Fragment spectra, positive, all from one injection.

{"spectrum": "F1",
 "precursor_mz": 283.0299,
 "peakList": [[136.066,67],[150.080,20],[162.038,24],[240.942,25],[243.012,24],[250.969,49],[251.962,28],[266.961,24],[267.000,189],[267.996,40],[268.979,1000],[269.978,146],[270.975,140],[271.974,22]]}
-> Reads as inorganic or metal-containing ion. Estimated probability 0.80. Retention time: 52 s.

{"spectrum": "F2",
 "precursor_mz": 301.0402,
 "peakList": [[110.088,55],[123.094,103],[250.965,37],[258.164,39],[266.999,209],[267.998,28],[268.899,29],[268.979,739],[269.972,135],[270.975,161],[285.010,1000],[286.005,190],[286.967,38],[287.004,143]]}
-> Reads as siloxane background ion. Estimated probability 0.95. Retention time: 52 s.

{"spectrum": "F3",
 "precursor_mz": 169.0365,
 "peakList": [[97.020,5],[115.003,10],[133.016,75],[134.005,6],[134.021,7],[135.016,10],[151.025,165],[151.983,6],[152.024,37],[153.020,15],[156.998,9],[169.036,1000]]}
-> Mass differences fit H2O to 151.025, 2 H2O to 133.016. By mass alone: 115.003 C4H3O4+. Ranked ion formulas (unconfirmed): C5H5N4O3+, score 0.12. Retention time: 53 s.

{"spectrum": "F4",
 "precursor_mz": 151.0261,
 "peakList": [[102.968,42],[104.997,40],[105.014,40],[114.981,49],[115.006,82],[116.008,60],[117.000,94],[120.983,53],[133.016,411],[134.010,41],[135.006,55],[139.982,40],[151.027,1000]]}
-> Mass differences fit H2O to 133.016, 2 H2O to 115.006. Retention time: 54 s.

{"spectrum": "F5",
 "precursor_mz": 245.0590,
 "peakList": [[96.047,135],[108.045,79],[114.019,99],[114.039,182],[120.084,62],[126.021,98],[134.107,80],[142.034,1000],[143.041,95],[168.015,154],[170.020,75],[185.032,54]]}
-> By mass alone: 114.019 C4H4NO3+, 108.045 C6H6NO+. Retention time: 57 s.

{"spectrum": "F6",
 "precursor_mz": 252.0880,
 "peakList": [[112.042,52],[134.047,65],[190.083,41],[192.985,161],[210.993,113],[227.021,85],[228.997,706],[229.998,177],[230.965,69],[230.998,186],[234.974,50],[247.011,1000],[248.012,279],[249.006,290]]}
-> Composition C12H14NO5+; not identified further. This scan alone may not settle the call. Some main peaks are unassigned, so the spectrum may be mixed. Retention time: 139 s.

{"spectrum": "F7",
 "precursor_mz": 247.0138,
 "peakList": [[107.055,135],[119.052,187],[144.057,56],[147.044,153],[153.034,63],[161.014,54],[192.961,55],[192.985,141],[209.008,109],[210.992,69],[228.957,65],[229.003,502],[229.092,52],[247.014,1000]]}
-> Mass differences fit H2O to 229.003, 2 H2O to 210.992, C3H2O3 to 161.014. Retention time: 143 s.

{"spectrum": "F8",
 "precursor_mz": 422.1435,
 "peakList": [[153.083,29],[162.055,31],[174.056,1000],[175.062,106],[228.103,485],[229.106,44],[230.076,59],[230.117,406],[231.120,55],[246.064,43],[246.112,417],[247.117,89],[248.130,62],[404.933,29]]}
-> Best ion formula, uncertain: C20H24NO9+. Estimated probability 0.62. Retention time: 164 s.
Peaks: m/z 248.130 C14H18NO3+; m/z 246.112 C14H16NO3+; m/z 230.117 C14H16NO2+; m/z 228.103 C14H14NO2+; m/z 174.056 C10H8NO2+

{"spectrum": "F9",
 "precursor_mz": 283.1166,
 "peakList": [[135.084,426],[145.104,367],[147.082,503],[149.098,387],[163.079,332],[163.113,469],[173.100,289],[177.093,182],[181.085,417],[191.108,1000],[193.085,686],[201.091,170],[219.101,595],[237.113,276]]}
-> C14H19O6+; most likely C14H18O6 as [M+H]+. No structure assigned. Estimated probability 0.81. Retention time: 169 s.
Peaks: m/z 237.113 C13H17O4+; m/z 219.101 C13H15O3+; m/z 201.091 C13H13O2+; m/z 193.085 C11H13O3+; m/z 191.108 C12H15O2+; m/z 181.085 C10H13O3+; m/z 163.113 C11H15O+

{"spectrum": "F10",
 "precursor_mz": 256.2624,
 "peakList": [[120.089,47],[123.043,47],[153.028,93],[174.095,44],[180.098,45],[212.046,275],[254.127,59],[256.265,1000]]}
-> Best ion formula, uncertain: C16H34NO+. Retention time: 175 s.

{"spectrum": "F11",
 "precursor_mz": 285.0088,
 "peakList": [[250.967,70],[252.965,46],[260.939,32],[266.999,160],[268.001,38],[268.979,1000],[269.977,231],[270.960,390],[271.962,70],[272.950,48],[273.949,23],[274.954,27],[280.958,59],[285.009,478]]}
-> Reads as inorganic or metal-containing ion. Estimated probability 0.80. Retention time: 179 s.

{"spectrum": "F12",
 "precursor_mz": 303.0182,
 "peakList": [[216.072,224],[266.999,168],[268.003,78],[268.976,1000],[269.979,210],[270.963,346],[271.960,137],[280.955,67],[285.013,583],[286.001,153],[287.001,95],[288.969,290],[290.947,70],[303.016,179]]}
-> Best ion formula, uncertain: C12H12KN2O3S+. This ion alone may not settle the call. Some main peaks are unassigned, so the spectrum may be mixed. Retention time: 180 s.

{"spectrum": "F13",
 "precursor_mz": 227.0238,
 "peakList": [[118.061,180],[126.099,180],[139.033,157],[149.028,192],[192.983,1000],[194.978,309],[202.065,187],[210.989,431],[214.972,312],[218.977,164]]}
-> Reads as inorganic or metal-containing ion. This scan alone may not settle the call. Estimated probability 0.78. Retention time: 180 s.

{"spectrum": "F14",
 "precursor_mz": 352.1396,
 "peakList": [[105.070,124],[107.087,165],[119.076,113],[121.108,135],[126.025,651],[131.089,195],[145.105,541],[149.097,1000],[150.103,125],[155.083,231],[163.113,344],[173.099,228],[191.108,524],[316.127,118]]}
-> By mass alone: 107.087 C8H11+. Retention time: 183 s.

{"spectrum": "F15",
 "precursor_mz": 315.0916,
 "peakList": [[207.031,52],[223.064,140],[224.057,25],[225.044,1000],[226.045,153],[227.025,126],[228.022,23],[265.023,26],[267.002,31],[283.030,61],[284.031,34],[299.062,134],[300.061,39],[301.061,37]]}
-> Reads as siloxane background ion. Estimated probability 0.95. Retention time: 189 s.

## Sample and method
Source given for the study: animalia
MS platform: maXis
Preparation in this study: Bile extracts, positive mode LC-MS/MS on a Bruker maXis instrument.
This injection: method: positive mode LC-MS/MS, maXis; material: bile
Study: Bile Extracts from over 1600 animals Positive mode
Tags: Bile Acids, Animals, Bile Salts
